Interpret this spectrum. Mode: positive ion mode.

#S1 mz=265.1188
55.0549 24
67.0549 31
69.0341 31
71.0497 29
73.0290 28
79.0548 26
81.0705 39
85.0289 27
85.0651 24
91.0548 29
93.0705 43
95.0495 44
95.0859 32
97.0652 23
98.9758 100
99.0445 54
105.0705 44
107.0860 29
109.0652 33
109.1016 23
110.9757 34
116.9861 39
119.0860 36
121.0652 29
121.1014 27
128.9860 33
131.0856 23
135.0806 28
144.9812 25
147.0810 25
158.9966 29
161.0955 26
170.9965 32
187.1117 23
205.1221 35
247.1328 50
The ion is C13H17N2O4+. A better scan would help confirm this. Estimated probability 0.91. Observed at 0.5 min.
Assigned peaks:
161.0955 C11H13O+
147.0810 C10H11O+
135.0806 C9H11O+
131.0856 C10H11+
121.1014 C9H13+
121.0652 C8H9O+
119.0860 C9H11+
109.1016 C8H13+
109.0652 C7H9O+
107.0860 C8H11+
105.0705 C8H9+
99.0445 C5H7O2+
97.0652 C6H9O+
95.0859 C7H11+
95.0495 C6H7O+
93.0705 C7H9+
91.0548 C7H7+
85.0651 C5H9O+
85.0289 C4H5O2+
81.0705 C6H9+
79.0548 C6H7+
73.0290 C3H5O2+
71.0497 C4H7O+
69.0341 C4H5O+
67.0549 C5H7+
55.0549 C4H7+

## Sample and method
Source given for the study: chemicals
Acquired on: Q Exactive Plus
Time: 10080 min
Dose: 0.00001 uM
Material: hydroxybupropion
Setting: Metal surface
Project: Swabbing Project Massive Documents data
Repository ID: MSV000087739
